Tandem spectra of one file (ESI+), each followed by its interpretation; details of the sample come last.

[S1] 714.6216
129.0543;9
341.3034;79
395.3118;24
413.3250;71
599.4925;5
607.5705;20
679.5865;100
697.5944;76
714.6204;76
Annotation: Best ion formula, uncertain: C42H84NO7+. Retention 8.8 min.
Peak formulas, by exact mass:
129.0543 = C6H9O3+
341.3034 = C21H41O3+
413.3250 = C24H45O5+
599.4925 = C35H67O7+
679.5865 = C42H79O6+ (loss of H2O + NH3)
697.5944 = C42H81O7+ (loss of NH3)
714.6204 = C42H84NO7+ precursor

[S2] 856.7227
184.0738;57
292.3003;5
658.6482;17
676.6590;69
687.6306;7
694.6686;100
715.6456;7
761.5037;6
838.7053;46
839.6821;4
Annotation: Losses from the precursor: C6H10O5 to 694.6686, C6H12O6 to 676.6590. Retention 8.6 min.

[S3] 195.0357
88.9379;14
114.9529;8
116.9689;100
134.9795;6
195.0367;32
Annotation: Reads as inorganic or metal-containing ion. Confidence 0.80. Retention 8.8 min.

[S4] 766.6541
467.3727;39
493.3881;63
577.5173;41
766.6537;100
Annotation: Best ion formula, uncertain: C46H88NO7+. Retention 8.5 min.
Peak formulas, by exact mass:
467.3727 = C28H51O5+
493.3881 = C30H53O5+
577.5173 = C37H69O4+
766.6537 = C46H88NO7+ precursor

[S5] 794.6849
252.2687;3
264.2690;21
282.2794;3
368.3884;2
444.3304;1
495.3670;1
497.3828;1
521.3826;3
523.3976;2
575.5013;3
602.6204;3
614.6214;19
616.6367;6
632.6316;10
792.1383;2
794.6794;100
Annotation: Losses from the precursor: C6H10O5 to 632.6316, C6H12O6 to 614.6214. Retention 8.4 min.

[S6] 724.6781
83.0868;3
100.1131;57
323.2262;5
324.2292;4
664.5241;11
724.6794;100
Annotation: Low-mass fragments fit 100.1131 C6H14N+. Candidate ion formulas, none certain: C45H90NO5+, score 0.47. Retention 8.9 min.

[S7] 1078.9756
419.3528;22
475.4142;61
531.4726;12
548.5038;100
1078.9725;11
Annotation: Best ion formula, uncertain: C70H128NO6+. This ion alone may not settle the call. Some main peaks are unassigned, so the spectrum may be mixed. Retention 8.3 min.

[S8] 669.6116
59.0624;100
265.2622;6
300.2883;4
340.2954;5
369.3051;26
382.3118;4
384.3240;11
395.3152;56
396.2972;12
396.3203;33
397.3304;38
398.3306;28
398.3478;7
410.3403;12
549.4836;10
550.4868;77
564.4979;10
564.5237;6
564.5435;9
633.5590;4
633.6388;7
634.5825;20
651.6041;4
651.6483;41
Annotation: Ion formula C40H81N2O5+; adduct and structure open. This ion alone may not settle the call. Retention 8.8 min.

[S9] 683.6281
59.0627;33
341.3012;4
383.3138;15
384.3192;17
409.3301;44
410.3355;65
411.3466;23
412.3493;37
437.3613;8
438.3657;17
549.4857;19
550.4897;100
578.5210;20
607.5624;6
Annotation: Best ion formula, uncertain: C44H84NaO3+. This ion alone may not settle the call. Some main peaks are unassigned, so the spectrum may be mixed. Retention 8.8 min.

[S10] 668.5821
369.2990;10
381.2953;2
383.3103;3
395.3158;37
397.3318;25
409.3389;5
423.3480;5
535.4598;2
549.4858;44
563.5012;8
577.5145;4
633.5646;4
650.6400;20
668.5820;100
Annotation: Best ion formula, uncertain: C40H78NO6+. Retention 8.7 min.
Peak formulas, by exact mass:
369.2990 = C22H41O4+
395.3158 = C24H43O4+
397.3318 = C24H45O4+
423.3480 = C26H47O4+
549.4858 = C35H65O4+
563.5012 = C36H67O4+
668.5820 = C40H78NO6+ precursor

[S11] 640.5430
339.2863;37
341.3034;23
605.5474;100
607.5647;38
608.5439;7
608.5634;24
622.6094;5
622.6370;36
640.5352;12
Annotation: Reads as inorganic or metal-containing ion. Confidence 0.80. Retention 8.9 min.

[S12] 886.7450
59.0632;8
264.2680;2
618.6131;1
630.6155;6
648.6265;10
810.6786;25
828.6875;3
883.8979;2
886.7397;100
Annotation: Best ion formula, uncertain: C50H100N3O9+. This ion alone may not settle the call. Confidence 0.63. Retention 8.3 min.
Peak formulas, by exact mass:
264.2680 = C18H34N+
648.6265 = C42H82NO3+
810.6786 = C48H92NO8+ (loss of C2H8N2O)
828.6875 = C48H94NO9+ (loss of C2H6N2)
886.7397 = C50H100N3O9+ precursor

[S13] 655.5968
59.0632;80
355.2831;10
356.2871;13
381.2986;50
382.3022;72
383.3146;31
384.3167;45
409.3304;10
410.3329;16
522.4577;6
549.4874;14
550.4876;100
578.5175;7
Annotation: Ion formula C42H80NaO3+; adduct and structure open. This ion alone may not settle the call. Some main peaks are unassigned, so the spectrum may be mixed. Retention 8.5 min.

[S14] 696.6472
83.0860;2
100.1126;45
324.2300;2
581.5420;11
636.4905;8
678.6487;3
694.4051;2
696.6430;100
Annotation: Low-mass fragments fit 100.1126 C6H14N+, 83.0860 C6H11+. Candidate ion formulas, none certain: C43H86NO5+, score 0.47. Retention 8.5 min.

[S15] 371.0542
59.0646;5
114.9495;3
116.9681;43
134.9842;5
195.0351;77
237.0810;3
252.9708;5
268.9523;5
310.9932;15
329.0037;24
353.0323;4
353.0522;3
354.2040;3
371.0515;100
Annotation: Reads as metal adduct ion. Confidence 0.78. Retention 8.6 min.

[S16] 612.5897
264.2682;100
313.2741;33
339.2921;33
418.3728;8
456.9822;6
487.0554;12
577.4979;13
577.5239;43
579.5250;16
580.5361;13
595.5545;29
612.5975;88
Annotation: Best ion formula, uncertain: C38H78NO4+. Retention 8.5 min.

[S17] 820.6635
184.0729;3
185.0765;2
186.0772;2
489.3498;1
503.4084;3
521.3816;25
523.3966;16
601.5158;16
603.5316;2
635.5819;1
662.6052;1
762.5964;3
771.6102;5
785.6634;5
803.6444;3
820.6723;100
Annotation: Ion C49H90NO8+, likely [M+NH4]+ of C49H86O8; structure open. Confidence 0.82. Retention 8.5 min.
Peak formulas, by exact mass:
184.0729 = C9H12O4+•
186.0772 = C8H12NO4+
503.4084 = C32H55O4+
521.3816 = C31H53O6+
523.3966 = C31H55O6+
601.5158 = C39H69O4+
603.5316 = C39H71O4+
662.6052 = C42H80NO4+
762.5964 = C46H82O8+•
771.6102 = C48H83O7+ (loss of CH7NO)
803.6444 = C49H87O8+ (loss of NH3)
820.6723 = C49H90NO8+ precursor

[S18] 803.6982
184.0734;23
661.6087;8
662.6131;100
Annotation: Likely the lipid SM 41:0;O2 (C46H95N2O6P, [M+H]+). This scan alone may not settle the call. Confidence 0.82. Retention 8.5 min.
Peak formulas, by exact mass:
184.0734 = C5H15NO4P+

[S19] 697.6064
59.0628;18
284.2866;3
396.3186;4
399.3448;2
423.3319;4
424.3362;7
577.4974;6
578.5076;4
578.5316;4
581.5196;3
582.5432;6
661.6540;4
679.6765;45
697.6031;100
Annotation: Reads as inorganic or metal-containing ion. Confidence 0.80. Retention 8.8 min.

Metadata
Sample origin: Mus musculus
Material: sciatic nerve
Time: 36 weeks of age
Treatment: control diet
Genotype: ob/+ heterozygote
Method: QTOF positive mode
Strain: BTBR
Project: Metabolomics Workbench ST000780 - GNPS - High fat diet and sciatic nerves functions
